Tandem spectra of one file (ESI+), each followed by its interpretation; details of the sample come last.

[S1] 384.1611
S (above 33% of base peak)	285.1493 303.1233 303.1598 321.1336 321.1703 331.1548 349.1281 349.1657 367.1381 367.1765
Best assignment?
Probably not a sample metabolite as such: calcium adduct ion, CaC13H32N2O6S+. RT = 3.9 min

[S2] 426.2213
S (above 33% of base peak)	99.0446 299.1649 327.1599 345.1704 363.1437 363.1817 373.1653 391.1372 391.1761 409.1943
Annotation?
Precursor loses NH3 to 409.1943. Tentative formulas, best first: C20H32N3O7+ (score 0.11, explains 84%). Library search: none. RT = 3.9 min

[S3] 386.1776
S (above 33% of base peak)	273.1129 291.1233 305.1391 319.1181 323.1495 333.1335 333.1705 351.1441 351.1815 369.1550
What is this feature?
Probably not a sample metabolite as such: calcium adduct ion, CaC18H33NO3Cl+. RT = 4.0 min

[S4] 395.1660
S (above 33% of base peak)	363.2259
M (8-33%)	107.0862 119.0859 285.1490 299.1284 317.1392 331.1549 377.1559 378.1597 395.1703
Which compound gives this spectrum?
Precursor loses H2O to 377.1559. Fragments with one fitting formula: 119.0859 C9H11+, 107.0862 C8H11+. Formula: undetermined. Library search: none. RT = 4.0 min

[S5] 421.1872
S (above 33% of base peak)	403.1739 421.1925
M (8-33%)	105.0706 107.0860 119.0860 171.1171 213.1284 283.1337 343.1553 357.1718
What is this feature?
Precursor loses CH2O2 + H2O to 357.1718. Fragments with one fitting formula: 171.1171 C13H15+, 119.0860 C9H11+, 107.0860 C8H11+, 105.0706 C8H9+. Formula: undetermined. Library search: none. RT = 4.0 min

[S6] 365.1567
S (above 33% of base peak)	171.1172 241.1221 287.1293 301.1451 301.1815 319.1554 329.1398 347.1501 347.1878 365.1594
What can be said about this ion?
Probably not a sample metabolite as such: calcium adduct ion, CaC17H29N2O2S+. RT = 4.1 min

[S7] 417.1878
S (above 33% of base peak)	93.0705 [C7H9+] 95.0497 [C6H7O+] 119.0858 [C9H11+] 121.0653 [C8H9O+] 123.0810 [C8H11O+] 145.1014 [C11H13+] 147.0807 [C10H11O+] 159.1176 [C12H15+] 161.0963 [C11H13O+] 399.1809 [C21H28NaO6+ (H2O lost)]
Identity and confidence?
Tentative composition C21H30NaO7+. RT = 4.1 min

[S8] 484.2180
S (above 33% of base peak)	100.1126 114.0918 182.1538 [C11H20NO+] 210.1493 [C12H20NO2+]
M (8-33%)	96.0812 209.1652 224.1285 [C12H18NO3+] 259.2020 326.2791 449.1756
Which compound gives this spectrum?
Tentative composition C23H34NO10+. RT = 4.1 min

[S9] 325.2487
S (above 33% of base peak)	154.1228 [C9H16NO+] 171.1493 [C9H19N2O+] 273.1850
M (8-33%)	109.1017 [C8H13+] 121.1015 [C9H13+] 133.1013 [C10H13+] 255.1749 272.2005 [C18H26NO+ (2 H2O + NH3 lost)] 290.2117 [C18H28NO2+ (H2O + NH3 lost)] 325.2503 [C18H33N2O3+ precursor]
Which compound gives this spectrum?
C18H33N2O3+; most likely C18H32N2O3 as [M+H]+. No structure assigned. This scan alone may not settle the call. RT = 4.2 min

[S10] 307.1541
S (above 33% of base peak)	119.0858 [C9H11+] 151.0754 [C9H11O2+] 187.1125 [C13H15O+] 229.1232 [C15H17O2+ (C2H6O3 lost)] 261.1490 [C16H21O3+ (CH2O2 lost)] 289.1442 [C17H21O4+ (H2O lost)] 289.1801 307.1535 [C17H23O5+ precursor]
M (8-33%)	159.1167 [C12H15+] 271.1694
Which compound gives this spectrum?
C17H23O5+; most likely C17H22O5 as [M+H]+. No structure assigned. RT = 4.2 min.
Ranked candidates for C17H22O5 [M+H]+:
- Tenulin, CC1CC2OC(=O)C3(C)C2C(OC3(C)O)C2(C)C(=O)C=CC12: 10%
- Arnicolide A, CC(=O)OC1C2C(CC(C)C3C=CC(=O)C31C)OC(=O)C2C: 4%
- not listed: 86%

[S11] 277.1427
S (above 33% of base peak)	157.0498 [C7H9O4+]
M (8-33%)	105.0188 [C3H5O4+] 129.0185 [C5H5O4+] 133.0498 [C5H9O4+]
W (below 8%)	115.0394 [C5H7O3+] 139.0028
Which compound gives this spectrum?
Tentative composition C16H21O4+. This scan alone may not settle the call. RT = 4.3 min

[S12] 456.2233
S (above 33% of base peak)	131.0706 [C6H11O3+]
M (8-33%)	99.0447 [C5H7O2+] 103.0760 [C5H11O2+] 343.1544 [C20H23O5+] 361.1658 [C20H25O6+ (C2H9NO3 lost)] 375.1808 [C21H27O6+ (CH7NO3 lost)] 389.1601 [C21H25O7+ (CH9NO2 lost)] 403.2129 421.1850 [C22H29O8+ (H2O + NH3 lost)] 439.1984 [C22H31O9+ (NH3 lost)]
What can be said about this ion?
Tentative composition C22H34NO9+. RT = 4.3 min

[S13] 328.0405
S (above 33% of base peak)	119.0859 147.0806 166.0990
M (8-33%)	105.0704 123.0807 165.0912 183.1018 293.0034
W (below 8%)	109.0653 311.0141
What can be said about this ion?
Fragments with one fitting formula: 119.0859 C9H11+, 105.0704 C8H9+. Tentative formulas, best first: C14H15ClNO4S+ (score 0.33, explains 98%). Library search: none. RT = 4.3 min

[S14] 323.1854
S (above 33% of base peak)	209.0810 [C11H13O4+] 300.1481 305.1754 [C18H25O4+ (H2O lost)] 323.1856 [C18H27O5+ precursor]
M (8-33%)	245.1173 [C15H17O3+ (C3H10O2 lost)] 247.1333 [C15H19O3+ (C3H8O2 lost)] 249.1123 [C14H17O4+ (C4H10O lost)] 259.1688 [C17H23O2+ (CH2O2 + H2O lost)] 282.1382 287.1647 [C18H23O3+ (2 H2O lost)]
Best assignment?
C18H27O5+; most likely C18H26O5 as [M+H]+. No structure assigned. RT = 4.3 min

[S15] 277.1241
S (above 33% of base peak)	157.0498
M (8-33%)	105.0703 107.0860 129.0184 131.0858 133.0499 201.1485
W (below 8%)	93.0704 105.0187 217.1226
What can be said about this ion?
Fragments with one fitting formula: 131.0858 C10H11+, 105.0703 C8H9+, 105.0187 C3H5O4+, 93.0704 C7H9+. Formula: undetermined. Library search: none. RT = 4.3 min

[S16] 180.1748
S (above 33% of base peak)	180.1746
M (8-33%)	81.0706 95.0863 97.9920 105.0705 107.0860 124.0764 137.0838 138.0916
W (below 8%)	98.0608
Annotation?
Tentative composition C12H22N+. May be an in-source fragment. RT = 4.4 min

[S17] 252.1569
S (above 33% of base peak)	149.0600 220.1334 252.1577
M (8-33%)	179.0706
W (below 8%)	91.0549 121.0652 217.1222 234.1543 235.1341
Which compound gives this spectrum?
Ion formula C12H23NNaO3+; adduct and structure open. Another ion of the same compound would help confirm this. Much of the strong signal is not assigned to this ion. RT = 4.4 min

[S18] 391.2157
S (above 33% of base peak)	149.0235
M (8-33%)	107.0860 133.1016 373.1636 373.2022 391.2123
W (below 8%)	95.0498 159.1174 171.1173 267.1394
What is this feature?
Fragments with one fitting formula: 171.1173 C13H15+, 159.1174 C12H15+, 133.1016 C10H13+, 107.0860 C8H11+, 95.0498 C6H7O+. Formula: undetermined. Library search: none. RT = 4.4 min

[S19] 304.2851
S (above 33% of base peak)	122.0815 [C4H12NO3+] 304.2850 [C17H38NO3+ precursor]
M (8-33%)	256.2638 [C16H34NO+ (CH4O2 lost)]
W (below 8%)	85.1018 [C6H13+] 86.0607 [C4H8NO+] 88.0765 [C4H10NO+] 118.0867 [C5H12NO2+] 177.0913 227.1277 255.1231
Identity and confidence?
Tentatively N,N-bis(2-hydroxyethyl)tridecan-1-amine oxide, CCCCCCCCCCCCC[N+]([O-])(CCO)CCO or a related isomer (C17H37NO3, [M+H]+). RT = 4.5 min.
Ranked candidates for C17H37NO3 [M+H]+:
- N,N-bis(2-hydroxyethyl)tridecan-1-amine oxide, CCCCCCCCCCCCC[N+]([O-])(CCO)CCO: 62%
- not listed: 38%

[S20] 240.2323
S (above 33% of base peak)	240.2326 [C15H30NO+ precursor]
M (8-33%)	95.0861 [C7H11+] 194.1906 [C13H24N+ (C2H6O lost)]
W (below 8%)	81.0706 [C6H9+] 83.0862 [C6H11+] 109.1016 [C8H13+] 121.1015 [C9H13+] 138.1281 [C9H16N+] 177.1639 [C13H21+ (C2H9NO lost)] 222.1851
Identity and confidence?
C15H30NO+; most likely C15H29NO as [M+H]+. No structure assigned. RT = 4.6 min

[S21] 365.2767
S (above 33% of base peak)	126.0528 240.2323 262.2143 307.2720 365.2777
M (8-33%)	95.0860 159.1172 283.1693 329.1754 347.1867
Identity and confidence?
Fragments with one fitting formula: 159.1172 C12H15+, 95.0860 C7H11+. Formula: undetermined. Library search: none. RT = 4.6 min

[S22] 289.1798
S (above 33% of base peak)	212.1647 271.1696 [C18H23O2+ (H2O lost)] 289.1804 [C18H25O3+ precursor]
M (8-33%)	95.0861 [C7H11+] 107.0856 [C8H11+] 119.0858 [C9H11+] 159.1173 [C12H15+] 229.1577 244.1908 271.1337
What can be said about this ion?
Ion formula C18H25O3+; adduct and structure open. RT = 4.7 min

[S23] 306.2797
S (above 33% of base peak)	130.1593 [C8H20N+] 177.1276 [C12H17O+] 306.2793 [C20H36NO+ precursor]
M (8-33%)	119.0858 [C9H11+] 136.1123 [C9H14N+]
W (below 8%)	137.0961 [C9H13O+] 289.1436
Which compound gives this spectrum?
C20H36NO+; most likely C20H35NO as [M+H]+. No structure assigned. RT = 4.7 min.
Ranked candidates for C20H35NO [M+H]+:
- 2-tert-butyl-6-[(dibutylamino)methyl]-4-methylphenol, CCCCN(CCCC)Cc1cc(C)cc(C(C)(C)C)c1O: 34%
- 2-tert-butyl-4-[(dibutylamino)methyl]-6-methylphenol, CCCCN(CCCC)Cc1cc(C)c(O)c(C(C)(C)C)c1: 4%
- not listed: 62%

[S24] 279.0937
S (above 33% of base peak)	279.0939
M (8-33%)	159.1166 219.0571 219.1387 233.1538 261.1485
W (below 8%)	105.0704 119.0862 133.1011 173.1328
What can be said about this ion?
Ion formula C18H16OP+; adduct and structure open. RT = 4.8 min

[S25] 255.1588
S (above 33% of base peak)	195.1382 [C12H19O2+ (H5NaO2 lost)]
M (8-33%)	95.0861 [C7H11+] 109.1016 [C8H13+] 137.0964 [C9H13O+] 139.0755 [C8H11O2+] 149.1327 [C11H17+] 151.1482 [C11H19+]
W (below 8%)	107.0860 [C8H11+] 167.1432 [C11H19O+ (CH5NaO3 lost)] 255.1593 [C12H24NaO4+ precursor]
Best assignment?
C12H24NaO4+; most likely C12H24O4 as [M+Na]+. No structure assigned. RT = 4.8 min

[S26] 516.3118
S (above 33% of base peak)	126.0224 319.2415 337.2528 462.2674
M (8-33%)	93.0704 [C7H9+] 107.0858 [C8H11+] 208.0647 209.1326 [C16H17+] 227.1445 [C16H19O+] 227.1799 [C17H23+]
Best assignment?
Tentative composition C26H47NO7P+. This scan alone may not settle the call. RT = 4.9 min

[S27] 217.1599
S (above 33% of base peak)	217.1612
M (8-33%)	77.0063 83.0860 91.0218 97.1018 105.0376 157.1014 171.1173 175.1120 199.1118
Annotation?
Precursor loses C2H6O to 171.1173. Fragments with one fitting formula: 171.1173 C13H15+, 157.1014 C12H13+, 97.1018 C7H13+, 83.0860 C6H11+. Formula: undetermined. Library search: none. RT = 4.9 min

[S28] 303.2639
S (above 33% of base peak)	226.1803 [C13H24NO2+ (C3H11NO lost)]
M (8-33%)	163.1483 [C12H19+] 180.1750 258.2065 [C14H28NO3+ (C2H7N lost)] 259.1911
W (below 8%)	81.0706 [C6H9+] 95.0860 [C7H11+] 107.0861 [C8H11+] 173.1327 208.1695 [C13H22NO+ (C3H13NO2 lost)]
Which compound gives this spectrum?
Tentative composition C16H35N2O3+. RT = 5.0 min

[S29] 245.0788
S (above 33% of base peak)	203.1065 245.0789 [C12H14NaO4+ precursor]
M (8-33%)	143.0860 [C11H11+] 157.1010 185.0966 185.1328 188.0839 [C12H12O2+•] 227.1069 227.1435 228.0754 [C12H13NaO3+•]
Best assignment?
Tentative composition C12H14NaO4+. RT = 5.0 min

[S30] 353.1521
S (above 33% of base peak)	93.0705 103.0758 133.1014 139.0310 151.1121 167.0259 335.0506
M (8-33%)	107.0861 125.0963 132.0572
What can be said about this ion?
Fragments with one fitting formula: 133.1014 C10H13+, 107.0861 C8H11+, 93.0705 C7H9+. Tentative formulas, best first: C18H26O5P+ (score 0.39, explains 94%). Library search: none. RT = 5.1 min

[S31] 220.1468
S (above 33% of base peak)	83.0863 [C6H11+] 149.1326 179.1064 220.1466 [C11H23ClNO+ precursor]
M (8-33%)	97.0657 [C6H9O+] 100.0765 [C5H10NO+] 107.0863 [C8H11+] 114.0917 [C6H12NO+] 167.1433 184.1702 [C11H22NO+ (HCl lost)]
Identity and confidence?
Tentative composition C11H23ClNO+. RT = 5.1 min

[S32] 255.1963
S (above 33% of base peak)	95.0861 [C7H11+] 98.9847 107.0861 [C8H11+] 109.1016 [C8H13+] 121.1015 [C9H13+] 135.1170 [C10H15+] 191.1796 [C14H23+ (CH2O2 + H2O lost)] 219.1745 [C15H23O+ (2 H2O lost)] 237.1850 [C15H25O2+ (H2O lost)]
M (8-33%)	177.1638 [C13H21+ (C2H6O3 lost)]
Which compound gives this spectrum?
C15H27O3+; most likely C15H26O3 as [M+H]+. No structure assigned. RT = 5.1 min

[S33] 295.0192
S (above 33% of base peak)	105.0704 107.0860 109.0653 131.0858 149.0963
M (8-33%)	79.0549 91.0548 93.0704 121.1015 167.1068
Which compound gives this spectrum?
Fragments with one fitting formula: 93.0704 C7H9+, 91.0548 C7H7+, 79.0549 C6H7+. Possible markers: 91.0548 (benzyl or tropylium). Tentative formulas, best first: C11H12BrN4O+ (score 0.18, explains 85%). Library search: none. RT = 5.1 min

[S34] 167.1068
S (above 33% of base peak)	84.9604 107.0860 [C8H11+ (C2H4O2 lost)] 109.0653 [C7H9O+ (C3H6O lost)] 149.0963 [C10H13O+ (H2O lost)]
M (8-33%)	79.0549 [C6H7+ (C4H8O2 lost)] 81.0706 [C6H9+ (C4H6O2 lost)] 93.0705 [C7H9+ (C3H6O2 lost)] 121.1015 [C9H13+ (CH2O2 lost)] 131.0858 [C10H11+ (2 H2O lost)] 167.1068 [C10H15O2+ precursor]
What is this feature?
Ion formula C10H15O2+; adduct and structure open. RT = 5.1 min

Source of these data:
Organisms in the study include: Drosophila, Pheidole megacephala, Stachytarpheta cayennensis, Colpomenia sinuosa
Acquired on: Q Exactive
Preparation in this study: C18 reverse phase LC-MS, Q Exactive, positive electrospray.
Sample: material: seawater dissolved organic matter; latitude and longitude as deposited: 21.64 N, 158.07 W; extract: methanol (100%); method: C18 reverse phase, positive mode, Q Exactive
Title: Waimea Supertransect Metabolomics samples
